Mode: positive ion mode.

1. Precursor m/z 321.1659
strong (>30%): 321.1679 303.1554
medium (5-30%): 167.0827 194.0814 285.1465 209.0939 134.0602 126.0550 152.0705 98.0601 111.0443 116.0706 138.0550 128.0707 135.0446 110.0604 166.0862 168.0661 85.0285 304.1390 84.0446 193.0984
By mass alone: 126.0550 C6H8NO2+, 111.0443 C6H7O2+, 98.0601 C5H8NO+. Formula: undetermined. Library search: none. RT = 53 s

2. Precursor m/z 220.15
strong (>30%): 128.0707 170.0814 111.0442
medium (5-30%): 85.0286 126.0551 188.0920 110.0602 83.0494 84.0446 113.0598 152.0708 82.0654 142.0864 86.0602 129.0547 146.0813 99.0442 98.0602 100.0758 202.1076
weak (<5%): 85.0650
Formula: undetermined. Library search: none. RT = 57 s

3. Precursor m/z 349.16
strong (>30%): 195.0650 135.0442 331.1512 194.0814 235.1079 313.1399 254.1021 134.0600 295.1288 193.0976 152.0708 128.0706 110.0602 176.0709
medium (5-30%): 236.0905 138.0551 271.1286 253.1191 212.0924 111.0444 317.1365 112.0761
By mass alone: 152.0708 C8H10NO2+, 128.0706 C6H10NO2+, 110.0602 C6H8NO+. Formula: undetermined. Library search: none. RT = 58 s

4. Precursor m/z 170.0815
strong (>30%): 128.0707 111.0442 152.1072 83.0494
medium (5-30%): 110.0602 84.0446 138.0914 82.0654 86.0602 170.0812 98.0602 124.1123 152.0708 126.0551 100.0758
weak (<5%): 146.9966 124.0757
By mass alone: 128.0707 C6H10NO2+, 111.0442 C6H7O2+, 83.0494 C5H7O+. Formula: undetermined. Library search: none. RT = 59 s

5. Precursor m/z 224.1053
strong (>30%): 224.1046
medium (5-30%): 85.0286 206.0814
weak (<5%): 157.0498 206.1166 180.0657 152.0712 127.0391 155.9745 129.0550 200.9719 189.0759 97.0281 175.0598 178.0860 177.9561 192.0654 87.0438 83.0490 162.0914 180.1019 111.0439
By mass alone: 157.0498 C7H9O4+, 152.0712 C8H10NO2+, 87.0438 C4H7O2+. Formula: undetermined. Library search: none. RT = 82 s

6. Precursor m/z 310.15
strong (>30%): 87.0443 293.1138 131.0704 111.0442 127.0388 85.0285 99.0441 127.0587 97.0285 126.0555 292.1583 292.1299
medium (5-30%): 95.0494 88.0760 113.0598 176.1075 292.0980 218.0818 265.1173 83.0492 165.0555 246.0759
By mass alone: 131.0704 C6H11O3+, 87.0443 C4H7O2+, 85.0285 C4H5O2+. Formula: undetermined. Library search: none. RT = 91 s

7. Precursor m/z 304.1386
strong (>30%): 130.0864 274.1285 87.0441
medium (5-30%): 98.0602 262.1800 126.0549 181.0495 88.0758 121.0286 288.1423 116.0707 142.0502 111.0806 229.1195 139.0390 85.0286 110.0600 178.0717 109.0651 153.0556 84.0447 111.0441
By mass alone: 130.0864 C6H12NO2+, 98.0602 C5H8NO+, 87.0441 C4H7O2+. Formula: undetermined. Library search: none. RT = 93 s

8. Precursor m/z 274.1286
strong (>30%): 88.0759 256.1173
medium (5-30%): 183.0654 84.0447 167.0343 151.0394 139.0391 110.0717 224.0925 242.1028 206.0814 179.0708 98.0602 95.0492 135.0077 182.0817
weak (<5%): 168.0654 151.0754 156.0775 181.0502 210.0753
By mass alone: 139.0391 C7H7O3+, 88.0759 C4H10NO+, 84.0447 C4H6NO+. Commonly read as 84.0447 (glutamate or glutamine fragment), though other structures fit. Formula: undetermined. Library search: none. RT = 138 s

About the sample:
Source given for the study: environmental samples
Acquired on: Q Exactive
Preparation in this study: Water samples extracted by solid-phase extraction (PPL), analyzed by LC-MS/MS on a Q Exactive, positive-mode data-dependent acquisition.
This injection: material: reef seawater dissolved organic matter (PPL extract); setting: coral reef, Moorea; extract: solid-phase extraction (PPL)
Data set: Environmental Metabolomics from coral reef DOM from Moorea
